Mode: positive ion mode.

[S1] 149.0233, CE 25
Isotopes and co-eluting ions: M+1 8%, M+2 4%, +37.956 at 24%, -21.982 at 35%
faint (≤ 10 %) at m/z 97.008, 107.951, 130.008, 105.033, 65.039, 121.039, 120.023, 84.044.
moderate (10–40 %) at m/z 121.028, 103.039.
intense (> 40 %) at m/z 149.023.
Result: Ion formula C8H5O3+; adduct and structure open. RT = 10.7 min

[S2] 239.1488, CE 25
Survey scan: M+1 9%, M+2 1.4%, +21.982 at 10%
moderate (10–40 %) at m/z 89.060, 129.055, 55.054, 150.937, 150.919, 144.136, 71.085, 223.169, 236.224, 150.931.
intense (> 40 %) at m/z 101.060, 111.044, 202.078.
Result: Ion formula probably C10H23O6+. Possibly formed in the source. (p = 0.60). RT = 10.4 min.
Annotated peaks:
  129.055 = C6H9O3+ (loss of C4H14O3)
  111.044 = C6H7O2+ (loss of C4H16O4)
  101.060 = C5H9O2+ (loss of C5H14O4)
  89.060 = C4H9O2+ (loss of C6H14O4)
  71.085 = C5H11+ (loss of C5H12O6)
  55.054 = C4H7+ (loss of C6H16O6)

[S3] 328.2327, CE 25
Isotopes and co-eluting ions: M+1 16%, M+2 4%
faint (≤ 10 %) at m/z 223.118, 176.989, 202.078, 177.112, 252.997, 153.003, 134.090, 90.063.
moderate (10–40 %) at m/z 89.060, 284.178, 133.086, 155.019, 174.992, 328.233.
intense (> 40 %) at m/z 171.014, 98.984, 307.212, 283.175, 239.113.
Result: Ion formula probably C14H34NO7+. A better scan would help confirm this. Some main peaks are unassigned, so the spectrum may be mixed. RT = 10.9 min

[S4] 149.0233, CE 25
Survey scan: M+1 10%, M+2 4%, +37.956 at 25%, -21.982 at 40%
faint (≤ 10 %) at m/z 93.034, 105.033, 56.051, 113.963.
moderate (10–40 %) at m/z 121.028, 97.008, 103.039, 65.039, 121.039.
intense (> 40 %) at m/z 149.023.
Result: Ion formula C8H5O3+; adduct and structure open. RT = 10.2 min

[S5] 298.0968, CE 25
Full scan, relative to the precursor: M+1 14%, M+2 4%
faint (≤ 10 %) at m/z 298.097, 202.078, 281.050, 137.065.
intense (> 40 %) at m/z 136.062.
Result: Tentatively 5'-methylthioadenosine, CSCC1OC(n2cnc3c(N)ncnc32)C(O)C1O (C11H15N5O3S, [M+H]+). (p = 0.52). RT = 9.9 min.
Structure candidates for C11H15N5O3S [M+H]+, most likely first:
  5'-methylthioadenosine, CSCC1OC(n2cnc3c(N)ncnc32)C(O)C1O, p=52%
  CSC1C(O)C(CO)OC1n1cnc2c(N)ncnc21, p=3%
  not listed, p=45%
Annotated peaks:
  298.097 = precursor
  136.062 = C5H6N5+ (loss of C6H10O3S)

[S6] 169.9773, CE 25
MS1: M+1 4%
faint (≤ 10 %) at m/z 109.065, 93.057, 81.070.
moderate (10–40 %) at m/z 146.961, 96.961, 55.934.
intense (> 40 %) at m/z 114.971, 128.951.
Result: Reads as inorganic or metal-containing ion. (p = 0.80). RT = 10.3 min

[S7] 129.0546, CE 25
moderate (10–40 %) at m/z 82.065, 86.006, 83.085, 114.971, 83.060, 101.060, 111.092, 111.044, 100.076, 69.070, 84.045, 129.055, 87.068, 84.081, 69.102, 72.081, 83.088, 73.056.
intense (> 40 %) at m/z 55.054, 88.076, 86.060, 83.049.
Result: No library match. No formula scored well. Losses from the precursor: CH2O2 to 83.049, C2H2O3 to 55.054. Fragments with one fitting formula: 111.044 C6H7O2+, 101.060 C5H9O2+, 84.045 C4H6NO+, 83.060 C4H7N2+, 83.049 C5H7O+, 69.070 C5H9+, 55.054 C4H7+. The spectrum may be mixed. RT = 10.8 min

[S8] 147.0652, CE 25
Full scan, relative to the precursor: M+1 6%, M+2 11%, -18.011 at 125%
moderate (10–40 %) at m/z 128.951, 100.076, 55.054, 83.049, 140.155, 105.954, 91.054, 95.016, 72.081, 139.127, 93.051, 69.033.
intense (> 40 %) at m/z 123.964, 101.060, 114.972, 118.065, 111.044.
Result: Ion formula C6H11O4+; adduct and structure open. Some main peaks are unassigned, so the spectrum may be mixed. RT = 10.7 min

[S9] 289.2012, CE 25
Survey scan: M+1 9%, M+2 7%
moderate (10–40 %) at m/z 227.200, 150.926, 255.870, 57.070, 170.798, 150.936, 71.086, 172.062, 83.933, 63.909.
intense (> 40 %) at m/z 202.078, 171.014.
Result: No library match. No formula scored well. Fragments with one fitting formula: 71.086 C5H11+, 57.070 C4H9+. RT = 10.8 min

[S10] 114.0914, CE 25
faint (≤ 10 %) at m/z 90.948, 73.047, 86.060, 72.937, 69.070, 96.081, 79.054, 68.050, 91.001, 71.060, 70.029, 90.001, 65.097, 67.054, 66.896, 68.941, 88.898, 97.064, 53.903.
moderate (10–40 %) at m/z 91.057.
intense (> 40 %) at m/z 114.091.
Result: Likely formula C6H11NO ([M+H]+, ion C6H12NO+). The spectrum may be mixed. RT = 10.7 min

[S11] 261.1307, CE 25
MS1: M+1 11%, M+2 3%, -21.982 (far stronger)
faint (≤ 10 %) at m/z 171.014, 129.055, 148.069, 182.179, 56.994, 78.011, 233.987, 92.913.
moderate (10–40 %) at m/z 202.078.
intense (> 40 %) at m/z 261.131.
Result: Ion formula probably C10H22NaO6+. This ion alone may not settle the call. RT = 10.4 min

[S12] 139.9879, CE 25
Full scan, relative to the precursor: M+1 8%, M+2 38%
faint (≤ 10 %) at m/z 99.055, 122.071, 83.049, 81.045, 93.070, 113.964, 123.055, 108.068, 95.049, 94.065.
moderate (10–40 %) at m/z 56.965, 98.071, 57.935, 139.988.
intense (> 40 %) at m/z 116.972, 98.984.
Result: Reads as inorganic or metal-containing ion. (p = 0.80). RT = 10.2 min

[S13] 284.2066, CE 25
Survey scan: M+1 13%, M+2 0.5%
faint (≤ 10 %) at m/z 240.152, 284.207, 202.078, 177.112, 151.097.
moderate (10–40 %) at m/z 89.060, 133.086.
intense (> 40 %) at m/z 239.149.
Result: Tentatively 3,6,9,12,15-Pentaoxaheptadecan-1-ol, CCOCCOCCOCCOCCOCCO (C12H26O6, [M+NH4]+). Class: Organooxygen compounds. (p = 0.53). RT = 10.4 min.
Structure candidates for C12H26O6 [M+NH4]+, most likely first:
  3,6,9,12,15-Pentaoxaheptadecan-1-ol, CCOCCOCCOCCOCCOCCO, p=53%
  not listed, p=47%
Annotated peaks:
  284.207 = precursor
  239.149 = C10H23O6+ (loss of C2H7N)
  133.086 = C6H13O3+ (loss of C6H17NO3)
  89.060 = C4H9O2+ (loss of C8H21NO4)

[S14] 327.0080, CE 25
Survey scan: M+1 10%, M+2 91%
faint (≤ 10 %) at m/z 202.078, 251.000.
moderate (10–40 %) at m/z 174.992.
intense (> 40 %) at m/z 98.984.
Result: Ion formula probably C9H19Cl3O4P+. (p = 0.80). RT = 9.9 min.
Structure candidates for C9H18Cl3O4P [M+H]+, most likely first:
  Tris(2-chloropropyl) phosphate, CC(Cl)COP(=O)(OCC(C)Cl)OCC(C)Cl, p=22%
  Tris(1-chloro-2-propyl)phosphate, CC(CCl)OP(=O)(OC(C)CCl)OC(C)CCl, p=17%
  bis(1-chloropropan-2-yl) 2-chloropropyl phosphate, CC(Cl)COP(=O)(OC(C)CCl)OC(C)CCl, p=6%
  1-chloropropan-2-yl bis(2-chloropropyl) phosphate, CC(Cl)COP(=O)(OCC(C)Cl)OC(C)CCl, p=4%
  Tris(3-chloropropyl) phosphate, O=P(OCCCCl)(OCCCCl)OCCCCl, p=4%
  not listed, p=47%

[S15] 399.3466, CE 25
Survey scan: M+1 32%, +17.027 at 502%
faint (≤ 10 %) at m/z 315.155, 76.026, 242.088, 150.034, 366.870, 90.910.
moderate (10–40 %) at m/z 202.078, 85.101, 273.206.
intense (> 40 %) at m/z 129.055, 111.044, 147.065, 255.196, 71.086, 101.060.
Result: Likely formula C24H46O4 ([M+H]+, ion C24H47O4+). Class: Fatty Acyls. (p = 0.99). RT = 10.2 min.
Structure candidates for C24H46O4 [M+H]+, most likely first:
  bis(7-methyloctyl) hexanedioate, CC(C)CCCCCCOC(=O)CCCCC(=O)OCCCCCCC(C)C, p=21%
  bis(3,5,5-trimethylhexyl) hexanedioate, CC(CCOC(=O)CCCCC(=O)OCCC(C)CC(C)(C)C)CC(C)(C)C, p=5%
  not listed, p=74%
Annotated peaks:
  273.206 = C15H29O4+ (loss of C9H18)
  255.196 = C15H27O3+ (loss of C9H20O)
  147.065 = C6H11O4+
  129.055 = C6H9O3+
  111.044 = C6H7O2+
  101.060 = C5H9O2+
  85.101 = C6H13+
  71.086 = C5H11+

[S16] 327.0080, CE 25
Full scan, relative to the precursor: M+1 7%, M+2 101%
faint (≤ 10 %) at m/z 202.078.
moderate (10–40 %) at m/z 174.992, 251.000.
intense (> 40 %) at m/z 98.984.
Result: Ion formula probably C9H19Cl3O4P+. (p = 0.80). RT = 10.5 min.
Structure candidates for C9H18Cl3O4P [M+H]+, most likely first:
  Tris(2-chloropropyl) phosphate, CC(Cl)COP(=O)(OCC(C)Cl)OCC(C)Cl, p=22%
  Tris(1-chloro-2-propyl)phosphate, CC(CCl)OP(=O)(OC(C)CCl)OC(C)CCl, p=17%
  bis(1-chloropropan-2-yl) 2-chloropropyl phosphate, CC(Cl)COP(=O)(OC(C)CCl)OC(C)CCl, p=6%
  1-chloropropan-2-yl bis(2-chloropropyl) phosphate, CC(Cl)COP(=O)(OCC(C)Cl)OC(C)CCl, p=4%
  Tris(3-chloropropyl) phosphate, O=P(OCCCCl)(OCCCCl)OCCCCl, p=4%
  not listed, p=47%

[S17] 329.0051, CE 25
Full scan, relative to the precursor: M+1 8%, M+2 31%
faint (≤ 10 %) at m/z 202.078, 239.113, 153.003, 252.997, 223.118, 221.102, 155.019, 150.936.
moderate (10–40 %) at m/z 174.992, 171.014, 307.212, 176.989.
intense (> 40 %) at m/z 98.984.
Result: Ion formula probably C9H19Cl3O4P+. The selected precursor is its M+2 isotope peak. (p = 0.73). RT = 9.8 min

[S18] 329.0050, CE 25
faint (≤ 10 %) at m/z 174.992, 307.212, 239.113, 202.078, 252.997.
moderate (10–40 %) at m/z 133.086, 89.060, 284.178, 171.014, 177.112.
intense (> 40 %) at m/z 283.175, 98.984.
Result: Ion formula probably C9H19Cl3O4P+. The selected precursor is its M+2 isotope peak. The spectrum may be mixed. RT = 10.9 min

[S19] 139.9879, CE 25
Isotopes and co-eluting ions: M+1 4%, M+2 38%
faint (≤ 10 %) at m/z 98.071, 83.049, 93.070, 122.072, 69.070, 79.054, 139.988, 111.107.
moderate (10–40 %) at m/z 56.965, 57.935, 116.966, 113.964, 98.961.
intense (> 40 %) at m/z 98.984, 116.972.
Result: Reads as inorganic or metal-containing ion. (p = 0.80). RT = 11.1 min

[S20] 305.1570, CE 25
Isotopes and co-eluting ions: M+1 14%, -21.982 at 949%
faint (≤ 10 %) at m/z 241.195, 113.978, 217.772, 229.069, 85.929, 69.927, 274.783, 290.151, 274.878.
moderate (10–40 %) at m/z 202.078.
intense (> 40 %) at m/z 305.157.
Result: Ion formula C12H26NaO7+; adduct and structure open. This ion alone may not settle the call. RT = 10.9 min

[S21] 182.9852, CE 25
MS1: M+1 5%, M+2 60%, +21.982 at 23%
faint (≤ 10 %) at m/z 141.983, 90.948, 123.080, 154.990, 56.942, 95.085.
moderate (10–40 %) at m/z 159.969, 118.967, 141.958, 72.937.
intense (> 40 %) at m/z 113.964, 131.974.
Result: Reads as inorganic or metal-containing ion. (p = 0.80). RT = 11.0 min

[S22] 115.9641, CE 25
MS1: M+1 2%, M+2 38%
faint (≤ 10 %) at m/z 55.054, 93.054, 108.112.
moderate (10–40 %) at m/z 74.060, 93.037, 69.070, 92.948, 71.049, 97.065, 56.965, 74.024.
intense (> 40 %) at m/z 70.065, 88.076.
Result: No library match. No formula scored well. RT = 10.6 min

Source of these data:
Organism or sample type: Homo sapiens
Acquired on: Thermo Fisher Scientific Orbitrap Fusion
Sample metadata: extract: methanol; clinical group: maternal vitamin D deficient (25-D <20 ng/mL); material: breast milk; vitamin d status: Low; chromatography: Reversed phase; Phenomenex Luna C18 (100 mm x 1 mm, 3-micron, 100 angstrom Pore); sample source: Maternal Breast Milk MS Ionization
Dataset: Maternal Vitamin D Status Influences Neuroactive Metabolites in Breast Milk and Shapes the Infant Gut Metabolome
